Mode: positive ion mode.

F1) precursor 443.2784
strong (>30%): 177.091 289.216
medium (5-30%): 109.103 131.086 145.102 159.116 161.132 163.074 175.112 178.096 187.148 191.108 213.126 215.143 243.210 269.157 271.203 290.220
Best ion formula, uncertain: C27H39O5+. Observed at 229 s.
Candidates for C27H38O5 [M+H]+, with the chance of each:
  18% CC(=CCc1cc(O)cc(C)c1O)CC(=O)CC1(C)CCCC1(C)C(=O)C=CC(C)(C)O
  4% CC(=CC(=O)CC(C)=CCc1cc(O)cc(C)c1O)CCCC(C)C(=O)C=CC(C)(C)O
  78% other
Peak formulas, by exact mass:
  131.086 C10H11+
  159.116 C12H15+
  161.132 C12H17+
  175.112 C12H15O+
  177.091 C11H13O2+
  187.148 C14H19+
  213.126 C15H17O+
  215.143 C15H19O+
  243.210 C18H27+
  289.216 C19H29O2+

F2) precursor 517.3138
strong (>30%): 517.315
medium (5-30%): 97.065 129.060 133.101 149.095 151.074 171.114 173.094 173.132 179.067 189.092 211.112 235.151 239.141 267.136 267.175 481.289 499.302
Ion formula C30H45O7+; adduct and structure open. This scan alone may not settle the call. Observed at 219 s.

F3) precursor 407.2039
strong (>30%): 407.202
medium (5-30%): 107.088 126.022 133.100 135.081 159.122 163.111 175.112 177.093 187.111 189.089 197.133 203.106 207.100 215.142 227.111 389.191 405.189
Best ion formula, uncertain: C20H32NaO7+. Observed at 222 s.

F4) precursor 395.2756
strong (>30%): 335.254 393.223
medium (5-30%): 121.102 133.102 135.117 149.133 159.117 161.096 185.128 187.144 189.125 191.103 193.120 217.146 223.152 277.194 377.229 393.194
Likely formula C21H40O5 ([M+Na]+, ion C21H40NaO5+). Another ion of the same compound would help confirm this. Observed at 246 s.
Peak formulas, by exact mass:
  133.102 C10H13+
  135.117 C10H15+
  149.133 C11H17+
  159.117 C12H15+
  161.096 C11H13O+
  189.125 C11H18NaO+
  191.103 C10H16NaO2+
  193.120 C10H18NaO2+
  335.254 C19H36NaO3+ loss of C2H4O2

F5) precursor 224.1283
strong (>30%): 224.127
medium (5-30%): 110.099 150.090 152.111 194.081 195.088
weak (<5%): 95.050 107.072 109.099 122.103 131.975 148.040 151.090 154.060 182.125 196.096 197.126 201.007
Best ion formula, uncertain: C12H18NO3+. Observed at 219 s.

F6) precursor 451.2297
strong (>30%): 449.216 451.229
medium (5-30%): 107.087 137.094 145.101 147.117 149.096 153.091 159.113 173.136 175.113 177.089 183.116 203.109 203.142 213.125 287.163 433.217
Best ion formula, uncertain: C22H36NaO8+. Observed at 230 s.

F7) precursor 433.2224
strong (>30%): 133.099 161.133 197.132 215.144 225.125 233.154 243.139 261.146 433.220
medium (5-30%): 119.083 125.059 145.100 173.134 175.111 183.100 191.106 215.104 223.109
Ion formula C24H33O7+; adduct and structure open. Observed at 215 s.

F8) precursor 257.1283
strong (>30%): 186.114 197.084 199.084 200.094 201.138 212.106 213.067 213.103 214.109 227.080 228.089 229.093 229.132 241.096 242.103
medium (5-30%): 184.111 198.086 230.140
Ion formula C15H17N2O2+; adduct and structure open. This scan alone may not settle the call. Observed at 256 s.

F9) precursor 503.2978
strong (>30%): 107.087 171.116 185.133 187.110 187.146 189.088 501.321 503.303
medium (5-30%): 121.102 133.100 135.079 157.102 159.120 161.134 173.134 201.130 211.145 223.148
Best ion formula, uncertain: C27H44NaO7+. Observed at 256 s.

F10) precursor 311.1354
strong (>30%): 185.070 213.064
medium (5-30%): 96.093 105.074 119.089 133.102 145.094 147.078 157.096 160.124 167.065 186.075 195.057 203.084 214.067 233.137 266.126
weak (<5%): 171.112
Best ion formula, uncertain: C16H20N2NaO3+. Observed at 256 s.
Peak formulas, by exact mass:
  133.102 C10H13+
  147.078 C8H12NaO+
  171.112 C8H15N2O2+
  185.070 C11H9N2O+
  213.064 C10H10N2NaO2+ loss of C6H10O

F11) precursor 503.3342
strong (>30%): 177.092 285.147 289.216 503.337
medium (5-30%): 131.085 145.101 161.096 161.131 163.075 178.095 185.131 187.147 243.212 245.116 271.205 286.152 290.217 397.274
Ion formula C30H47O6+; adduct and structure open. This scan alone may not settle the call. Observed at 228 s.
Peak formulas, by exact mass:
  131.085 C10H11+
  145.101 C11H13+
  161.096 C11H13O+
  163.075 C10H11O2+
  177.092 C11H13O2+
  185.131 C14H17+
  245.116 C15H17O3+
  271.205 C19H27O+
  285.147 C18H21O3+
  289.216 C19H29O2+
  397.274 C26H37O3+
  503.337 C30H47O6+ precursor

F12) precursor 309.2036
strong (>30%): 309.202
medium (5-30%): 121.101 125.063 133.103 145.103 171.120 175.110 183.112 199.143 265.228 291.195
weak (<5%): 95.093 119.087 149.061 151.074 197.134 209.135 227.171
No annotation. Observed at 228 s.

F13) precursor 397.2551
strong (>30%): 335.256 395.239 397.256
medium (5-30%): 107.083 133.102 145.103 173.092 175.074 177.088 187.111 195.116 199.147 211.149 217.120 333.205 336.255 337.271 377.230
Formula candidates: C18H33N6O4+ (score 0.08, explains 78%). Fragments with one fitting formula: 173.092 C7H13N2O3+, 133.102 C10H13+. Observed at 236 s.

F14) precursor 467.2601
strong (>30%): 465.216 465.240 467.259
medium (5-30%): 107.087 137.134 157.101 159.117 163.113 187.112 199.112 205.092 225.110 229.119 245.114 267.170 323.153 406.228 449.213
Best ion formula, uncertain: C23H40NaO8+. This scan alone may not settle the call. Observed at 216 s.

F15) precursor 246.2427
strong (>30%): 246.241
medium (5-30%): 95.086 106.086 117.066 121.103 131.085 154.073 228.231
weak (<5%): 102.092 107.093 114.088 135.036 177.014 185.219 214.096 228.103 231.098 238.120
Ion formula C14H32NO2+; adduct and structure open. Observed at 256 s.

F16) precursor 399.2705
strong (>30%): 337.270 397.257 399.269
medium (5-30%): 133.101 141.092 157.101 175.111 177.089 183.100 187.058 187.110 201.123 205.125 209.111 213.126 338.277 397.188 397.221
Fragments with one fitting formula: 157.101 C12H13+, 133.101 C10H13+. Observed at 222 s.

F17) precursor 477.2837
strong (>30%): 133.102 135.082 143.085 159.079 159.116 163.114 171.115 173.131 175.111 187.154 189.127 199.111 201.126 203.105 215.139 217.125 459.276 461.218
Ion formula C27H41O7+; adduct and structure open. Observed at 234 s.

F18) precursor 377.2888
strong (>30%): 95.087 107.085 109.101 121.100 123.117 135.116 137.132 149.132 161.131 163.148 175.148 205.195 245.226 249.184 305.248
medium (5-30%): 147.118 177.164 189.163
Best ion formula, uncertain: C20H41O6+. Another ion of the same compound would help confirm this. Observed at 218 s.
Peak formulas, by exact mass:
  107.085 C8H11+
  109.101 C8H13+
  123.117 C9H15+
  135.116 C10H15+
  137.132 C10H17+
  149.132 C11H17+
  163.148 C12H19+
  175.148 C13H19+
  177.164 C13H21+
  189.163 C14H21+
  205.195 C15H25+
  245.226 C18H29+
  305.248 C20H33O2+ loss of H8O4

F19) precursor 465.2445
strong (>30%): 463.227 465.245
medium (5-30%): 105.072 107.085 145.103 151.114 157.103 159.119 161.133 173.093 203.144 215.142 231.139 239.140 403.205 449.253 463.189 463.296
Best ion formula, uncertain: C23H38NaO8+. This scan alone may not settle the call. Observed at 226 s.

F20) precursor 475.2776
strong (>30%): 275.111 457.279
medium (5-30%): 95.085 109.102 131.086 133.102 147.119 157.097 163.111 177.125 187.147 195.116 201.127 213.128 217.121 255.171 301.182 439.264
Best ion formula, uncertain: C26H39N2O6+. This scan alone may not settle the call. Observed at 236 s.

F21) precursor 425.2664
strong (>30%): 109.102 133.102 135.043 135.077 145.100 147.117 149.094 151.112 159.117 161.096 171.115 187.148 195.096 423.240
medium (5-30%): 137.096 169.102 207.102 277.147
Fragments with one fitting formula: 159.117 C12H15+, 151.112 C10H15O+, 147.117 C11H15+, 145.100 C11H13+, 133.102 C10H13+, 109.102 C8H13+. Observed at 229 s.

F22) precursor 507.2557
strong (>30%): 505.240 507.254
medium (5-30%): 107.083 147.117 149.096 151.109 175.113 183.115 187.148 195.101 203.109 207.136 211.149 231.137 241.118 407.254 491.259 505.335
Fragments with one fitting formula: 147.117 C11H15+. Observed at 238 s.

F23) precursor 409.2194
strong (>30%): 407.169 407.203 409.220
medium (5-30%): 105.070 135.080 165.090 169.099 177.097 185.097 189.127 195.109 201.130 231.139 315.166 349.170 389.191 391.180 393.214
Best ion formula, uncertain: C20H34NaO7+. This scan alone may not settle the call. Observed at 213 s.

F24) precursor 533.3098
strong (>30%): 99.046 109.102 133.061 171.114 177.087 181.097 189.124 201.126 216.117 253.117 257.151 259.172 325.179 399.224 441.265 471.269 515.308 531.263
Best ion formula, uncertain: C28H46NaO8+. This scan alone may not settle the call. Observed at 258 s.

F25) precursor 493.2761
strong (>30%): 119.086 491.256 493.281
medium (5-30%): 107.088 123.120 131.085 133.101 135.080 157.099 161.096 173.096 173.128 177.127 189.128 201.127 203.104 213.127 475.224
Fragments with one fitting formula: 173.128 C8H17N2O2+, 133.101 C10H13+, 131.085 C10H11+, 119.086 C9H11+. Observed at 236 s.

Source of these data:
Source: Atta texana
MS platform: maXis
Extract: dichloromethane-methanol (2:1)
Material: fungus garden
Setting: fungus garden layer C
Method: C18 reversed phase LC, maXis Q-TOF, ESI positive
Study: 3D Atta texana fungus garden deconstruction - raw data
Keywords: Atta texana, Fungus-growing Atta texana
Repository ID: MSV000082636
